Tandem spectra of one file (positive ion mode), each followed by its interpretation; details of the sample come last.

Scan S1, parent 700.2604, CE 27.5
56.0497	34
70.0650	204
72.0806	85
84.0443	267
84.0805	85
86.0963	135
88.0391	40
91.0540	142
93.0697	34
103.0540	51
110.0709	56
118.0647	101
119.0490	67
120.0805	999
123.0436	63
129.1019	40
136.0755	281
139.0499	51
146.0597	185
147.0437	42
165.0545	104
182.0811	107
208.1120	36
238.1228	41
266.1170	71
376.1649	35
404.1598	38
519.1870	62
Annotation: By mass alone: 139.0499 C6H7N2O2+, 136.0755 C8H10NO+, 123.0436 C7H7O2+, 120.0805 C8H10N+, 118.0647 C8H8N+, 110.0709 C5H8N3+, 103.0540 C8H7+, 91.0540 C7H7+, 86.0963 C5H12N+, 84.0805 C5H10N+, 84.0443 C4H6NO+, 72.0806 C4H10N+, 70.0650 C4H8N+. Ranked ion formulas (unconfirmed): C35H42NO14+ (94% of fragment height); C36H38N5O10+ (100% of fragment height).

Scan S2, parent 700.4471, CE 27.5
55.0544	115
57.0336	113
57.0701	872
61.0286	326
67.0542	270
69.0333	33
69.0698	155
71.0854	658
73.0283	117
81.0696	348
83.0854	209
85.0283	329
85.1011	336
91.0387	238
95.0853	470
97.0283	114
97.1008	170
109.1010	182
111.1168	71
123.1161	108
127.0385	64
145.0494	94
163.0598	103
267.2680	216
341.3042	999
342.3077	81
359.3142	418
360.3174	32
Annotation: Best ion formula, uncertain: C33H66NO14+.
Peak formulas, by exact mass: 359.3142 C21H43O4+; 341.3042 C21H41O3+; 267.2680 C18H35O+; 163.0598 C6H11O5+; 145.0494 C6H9O4+; 127.0385 C6H7O3+; 123.1161 C9H15+; 111.1168 C8H15+; 109.1010 C8H13+; 97.1008 C7H13+; 97.0283 C5H5O2+; 95.0853 C7H11+; 91.0387 C3H7O3+; 85.1011 C6H13+; 85.0283 C4H5O2+; 83.0854 C6H11+; 81.0696 C6H9+; 73.0283 C3H5O2+; 71.0854 C5H11+; 69.0698 C5H9+; 67.0542 C5H7+; 61.0286 C2H5O2+; 57.0701 C4H9+; 57.0336 C3H5O+; 55.0544 C4H7+

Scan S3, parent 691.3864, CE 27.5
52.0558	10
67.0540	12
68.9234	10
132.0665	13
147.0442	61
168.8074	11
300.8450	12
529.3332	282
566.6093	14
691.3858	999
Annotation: Losses from the precursor: C6H10O5 to 529.3332. Ranked ion formulas (unconfirmed): C32H60NaO14+ (58% of fragment height).

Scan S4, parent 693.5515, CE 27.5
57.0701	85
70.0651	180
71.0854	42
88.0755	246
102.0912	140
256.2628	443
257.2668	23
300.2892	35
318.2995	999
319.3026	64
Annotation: By mass alone: 102.0912 C5H12NO+, 88.0755 C4H10NO+, 70.0651 C4H8N+, 57.0701 C4H9+. Ranked ion formulas (unconfirmed): C39H73N4O6+ (91% of fragment height).

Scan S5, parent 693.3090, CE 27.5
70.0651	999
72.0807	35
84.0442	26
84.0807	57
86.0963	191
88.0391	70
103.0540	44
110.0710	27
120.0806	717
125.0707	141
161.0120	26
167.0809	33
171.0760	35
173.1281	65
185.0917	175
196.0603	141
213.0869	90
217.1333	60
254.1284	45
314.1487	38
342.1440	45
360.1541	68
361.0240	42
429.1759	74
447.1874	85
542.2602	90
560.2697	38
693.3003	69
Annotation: Best ion formula, uncertain: C31H45N6O12+. (p = 0.58).
Peak formulas, by exact mass: 693.3003 C31H45N6O12+ (precursor); 447.1874 C21H27N4O7+; 360.1541 C18H22N3O5+; 342.1440 C18H20N3O4+; 254.1284 C15H16N3O+; 217.1333 C13H17N2O+; 213.0869 C9H13N2O4+; 196.0603 C9H10NO4+; 185.0917 C8H13N2O3+; 173.1281 C8H17N2O2+; 125.0707 C6H9N2O+; 120.0806 C8H10N+; 103.0540 C8H7+; 88.0391 C3H6NO2+; 86.0963 C5H12N+; 84.0807 C5H10N+; 70.0651 C4H8N+

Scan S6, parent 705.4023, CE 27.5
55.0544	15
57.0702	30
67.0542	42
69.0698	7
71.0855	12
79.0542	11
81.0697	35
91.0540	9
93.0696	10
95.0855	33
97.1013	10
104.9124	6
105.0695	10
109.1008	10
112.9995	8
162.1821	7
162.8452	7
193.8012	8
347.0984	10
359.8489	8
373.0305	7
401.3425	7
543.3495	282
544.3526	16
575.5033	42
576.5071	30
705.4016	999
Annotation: Best ion formula, uncertain: C33H62NaO14+.
Peak formulas, by exact mass: 705.4016 C33H62NaO14+ (precursor); 543.3495 C27H52NaO9+; 95.0855 C7H11+; 81.0697 C6H9+; 71.0855 C5H11+; 67.0542 C5H7+; 57.0702 C4H9+; 55.0544 C4H7+

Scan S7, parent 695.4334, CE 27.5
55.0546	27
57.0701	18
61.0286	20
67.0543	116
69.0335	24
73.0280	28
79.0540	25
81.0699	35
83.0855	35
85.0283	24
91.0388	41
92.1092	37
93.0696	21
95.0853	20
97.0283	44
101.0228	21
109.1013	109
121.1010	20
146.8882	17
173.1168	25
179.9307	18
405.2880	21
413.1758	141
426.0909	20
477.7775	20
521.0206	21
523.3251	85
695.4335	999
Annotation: By mass alone: 173.1168 C9H17O3+, 121.1010 C9H13+, 109.1013 C8H13+, 101.0228 C4H5O3+, 97.0283 C5H5O2+, 95.0853 C7H11+, 93.0696 C7H9+, 91.0388 C3H7O3+, 85.0283 C4H5O2+, 83.0855 C6H11+, 81.0699 C6H9+, 79.0540 C6H7+, 73.0280 C3H5O2+, 69.0335 C4H5O+, 67.0543 C5H7+, 61.0286 C2H5O2+, 57.0701 C4H9+, 55.0546 C4H7+.

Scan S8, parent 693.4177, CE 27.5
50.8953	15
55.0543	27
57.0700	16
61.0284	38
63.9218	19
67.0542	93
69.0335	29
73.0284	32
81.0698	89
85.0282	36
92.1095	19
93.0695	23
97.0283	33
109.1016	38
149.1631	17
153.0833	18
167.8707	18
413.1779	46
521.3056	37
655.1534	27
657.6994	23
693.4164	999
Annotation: By mass alone: 109.1016 C8H13+, 97.0283 C5H5O2+, 93.0695 C7H9+, 85.0282 C4H5O2+, 81.0698 C6H9+, 73.0284 C3H5O2+, 69.0335 C4H5O+, 67.0542 C5H7+, 61.0284 C2H5O2+, 57.0700 C4H9+, 55.0543 C4H7+. Ranked ion formulas (unconfirmed): C36H62NaO11+ (72% of fragment height).

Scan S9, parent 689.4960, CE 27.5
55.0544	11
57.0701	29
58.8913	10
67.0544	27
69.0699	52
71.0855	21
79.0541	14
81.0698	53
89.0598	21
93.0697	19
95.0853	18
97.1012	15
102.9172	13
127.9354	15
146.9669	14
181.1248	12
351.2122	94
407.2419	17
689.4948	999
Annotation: Ranked ion formulas (unconfirmed): C39H70NaO8+ (79% of fragment height). If right, neutral C39H70O8, [M+Na]+. If C39H70NaO8+: fragment formulas: 407.2419 C23H35O6+, 351.2122 C18H32NaO5+, 97.1012 C7H13+, 95.0853 C7H11+, 93.0697 C7H9+, 81.0698 C6H9+, 79.0541 C6H7+, 71.0855 C5H11+, 69.0699 C5H9+, 67.0544 C5H7+, 57.0701 C4H9+, 55.0544 C4H7+.

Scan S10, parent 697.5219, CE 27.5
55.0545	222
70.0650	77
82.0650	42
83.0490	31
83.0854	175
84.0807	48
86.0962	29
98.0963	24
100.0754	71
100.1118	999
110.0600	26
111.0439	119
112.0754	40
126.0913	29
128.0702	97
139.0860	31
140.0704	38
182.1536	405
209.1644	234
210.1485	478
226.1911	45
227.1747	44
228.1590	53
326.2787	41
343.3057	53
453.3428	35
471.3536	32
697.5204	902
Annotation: [M+H]+ of C36H68N6O7; best candidate, uncertain: NCCCCCCNC(=O)CCCCC(=O)NCCCCCCNC(=O)CCCCC(=O)NCCCCCCNC(=O)CCCCC(=O)O. (p = 0.67).
Peak formulas, by exact mass: 697.5204 C36H69N6O7+ (precursor); 343.3057 C18H39N4O2+; 326.2787 C18H36N3O2+; 228.1590 C12H22NO3+; 227.1747 C12H23N2O2+; 226.1911 C12H24N3O+; 210.1485 C12H20NO2+; 209.1644 C12H21N2O+; 182.1536 C11H20NO+; 128.0702 C6H10NO2+; 112.0754 C6H10NO+; 111.0439 C6H7O2+; 100.1118 C6H14N+; 100.0754 C5H10NO+; 84.0807 C5H10N+; 83.0854 C6H11+; 82.0650 C5H8N+; 70.0650 C4H8N+; 55.0545 C4H7+
Ranked candidates for C36H68N6O7 [M+H]+: NCCCCCCNC(=O)CCCCC(=O)NCCCCCCNC(=O)CCCCC(=O)NCCCCCCNC(=O)CCCCC(=O)O: 0.67; not listed: 0.33

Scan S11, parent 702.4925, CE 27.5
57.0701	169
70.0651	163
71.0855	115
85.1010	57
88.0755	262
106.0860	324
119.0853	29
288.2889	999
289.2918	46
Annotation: Ranked ion formulas (unconfirmed): C41H68NO8+ (95% of fragment height); C34H73NO11P+ (95% of fragment height). If right, neutral C41H67NO8, [M+H]+. If C41H68NO8+: peaks explained: 288.2889 C17H38NO2+, 106.0860 C4H12NO2+, 88.0755 C4H10NO+, 85.1010 C6H13+, 71.0855 C5H11+, 70.0651 C4H8N+, 57.0701 C4H9+.

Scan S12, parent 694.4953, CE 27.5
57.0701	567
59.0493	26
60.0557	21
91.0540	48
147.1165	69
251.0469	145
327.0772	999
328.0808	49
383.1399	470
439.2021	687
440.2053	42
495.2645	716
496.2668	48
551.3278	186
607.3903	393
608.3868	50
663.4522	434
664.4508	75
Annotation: Losses from the precursor: CH5N to 663.4522. By mass alone: 147.1165 C11H15+, 57.0701 C4H9+.

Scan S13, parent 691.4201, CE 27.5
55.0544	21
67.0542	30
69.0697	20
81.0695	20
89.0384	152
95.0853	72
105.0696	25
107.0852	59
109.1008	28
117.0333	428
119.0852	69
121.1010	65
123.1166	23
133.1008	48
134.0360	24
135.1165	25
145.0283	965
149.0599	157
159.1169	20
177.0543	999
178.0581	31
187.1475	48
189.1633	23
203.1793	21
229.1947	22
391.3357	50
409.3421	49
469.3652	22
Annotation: C42H59O8+; most likely C42H58O8 as [M+H]+. No structure assigned. Likely class: Prenol lipids. (p = 0.77).
Peak formulas, by exact mass: 391.3357 C29H43+; 187.1475 C14H19+; 177.0543 C10H9O3+; 149.0599 C9H9O2+; 145.0283 C9H5O2+; 133.1008 C10H13+; 121.1010 C9H13+; 119.0852 C9H11+; 117.0333 C8H5O+; 107.0852 C8H11+; 95.0853 C7H11+; 89.0384 C7H5+

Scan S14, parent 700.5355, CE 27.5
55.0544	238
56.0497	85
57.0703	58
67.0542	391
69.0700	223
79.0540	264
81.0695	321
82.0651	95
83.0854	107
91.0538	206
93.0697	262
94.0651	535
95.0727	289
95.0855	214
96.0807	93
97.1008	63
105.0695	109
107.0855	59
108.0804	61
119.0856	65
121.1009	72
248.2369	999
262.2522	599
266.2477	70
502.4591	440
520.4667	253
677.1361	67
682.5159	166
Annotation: Likely the lipid HexCer 33:2;O3 (C39H73NO9, [M+H]+). (p = 0.89).
Peak formulas, by exact mass: 502.4591 C33H60NO2+; 266.2477 C17H32NO+; 262.2522 C18H32N+; 248.2369 C17H30N+; 121.1009 C9H13+; 119.0856 C9H11+; 108.0804 C7H10N+; 107.0855 C8H11+; 105.0695 C8H9+; 97.1008 C7H13+; 96.0807 C6H10N+; 95.0855 C7H11+; 94.0651 C6H8N+; 93.0697 C7H9+; 91.0538 C7H7+; 83.0854 C6H11+; 82.0651 C5H8N+; 81.0695 C6H9+; 79.0540 C6H7+; 69.0700 C5H9+; 67.0542 C5H7+; 57.0703 C4H9+; 56.0497 C3H6N+; 55.0544 C4H7+

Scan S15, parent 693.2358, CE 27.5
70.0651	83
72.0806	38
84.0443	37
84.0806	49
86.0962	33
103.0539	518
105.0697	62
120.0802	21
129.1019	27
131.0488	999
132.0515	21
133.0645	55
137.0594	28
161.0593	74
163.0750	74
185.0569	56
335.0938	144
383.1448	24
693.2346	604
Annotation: By mass alone: 105.0697 C8H9+, 103.0539 C8H7+, 70.0651 C4H8N+.

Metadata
Source given for the study: Manihot esculenta
Instrument: Q Exactive
Project: Reference metabolome of Manihot esculenta, several tissues, redundant spectra removed
